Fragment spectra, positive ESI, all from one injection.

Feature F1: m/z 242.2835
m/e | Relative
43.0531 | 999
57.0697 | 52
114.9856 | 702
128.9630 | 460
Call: Composition C16H36N+; not identified further. Some main peaks are unassigned, so the spectrum may be mixed. Retention time: 168 s.

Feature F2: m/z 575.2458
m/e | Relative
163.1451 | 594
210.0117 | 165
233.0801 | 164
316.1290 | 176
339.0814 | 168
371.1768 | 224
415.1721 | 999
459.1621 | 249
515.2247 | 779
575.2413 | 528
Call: Tentative composition C28H40NaO11+. Estimated probability 0.64. Retention time: 169 s.
Ranked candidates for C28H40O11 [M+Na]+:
  CC=C(C)C(=O)OC1C(C)=C2C(C1OC(=O)CCCCC)C(C)(OC(C)=O)CC(O)C1(O)C2OC(=O)C1(C)O 13%
  not listed 87%

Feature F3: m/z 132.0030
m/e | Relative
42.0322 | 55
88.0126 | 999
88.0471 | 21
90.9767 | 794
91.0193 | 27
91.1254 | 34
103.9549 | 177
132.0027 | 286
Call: Probably not a sample metabolite as such: salt cluster ion, C3H4NO2Na2+. This scan alone may not settle the call. Estimated probability 0.93. Retention time: 168 s.

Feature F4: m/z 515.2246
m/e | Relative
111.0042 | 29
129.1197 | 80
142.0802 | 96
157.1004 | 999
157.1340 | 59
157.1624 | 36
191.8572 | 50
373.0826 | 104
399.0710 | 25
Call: C26H36NaO9+; most likely C26H36O9 as [M+Na]+. No structure assigned. Another ion of the same compound would help confirm this. Estimated probability 0.76. Retention time: 164 s.

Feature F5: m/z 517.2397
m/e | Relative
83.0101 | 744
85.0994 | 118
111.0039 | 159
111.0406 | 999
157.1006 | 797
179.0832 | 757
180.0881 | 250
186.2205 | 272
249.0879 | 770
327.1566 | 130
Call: C26H38NaO9+; most likely C26H38O9 as [M+Na]+. No structure assigned. Likely class: Prenol lipids. Another ion of the same compound would help confirm this. Estimated probability 0.88. Retention time: 165 s.

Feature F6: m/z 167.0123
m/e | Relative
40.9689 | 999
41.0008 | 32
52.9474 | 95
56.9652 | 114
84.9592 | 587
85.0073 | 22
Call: Reads as inorganic or metal-containing ion. Estimated probability 0.80. Retention time: 166 s.

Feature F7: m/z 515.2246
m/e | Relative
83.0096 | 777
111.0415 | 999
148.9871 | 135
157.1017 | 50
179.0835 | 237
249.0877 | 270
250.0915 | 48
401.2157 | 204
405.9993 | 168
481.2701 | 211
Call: Tentative composition C26H36NaO9+. Estimated probability 0.64. Retention time: 164 s.
Ranked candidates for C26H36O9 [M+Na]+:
  CC(=O)OC1CC(C)C(C)(C2CC3C=COC3O2)C2CC3OC(OC(=O)C(C)C)C12C1(CO1)C3O 12%
  not listed 88%

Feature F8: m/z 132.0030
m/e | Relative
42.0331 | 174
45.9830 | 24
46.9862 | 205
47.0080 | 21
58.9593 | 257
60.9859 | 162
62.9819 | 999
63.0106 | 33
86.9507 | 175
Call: Reads as inorganic or metal-containing ion. Estimated probability 0.80. Retention time: 168 s.

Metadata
Sample origin: Thapsia garganica
Preparation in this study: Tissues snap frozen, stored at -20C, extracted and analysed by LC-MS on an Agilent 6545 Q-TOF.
Title: Thapsia Chemical Defense
Accession: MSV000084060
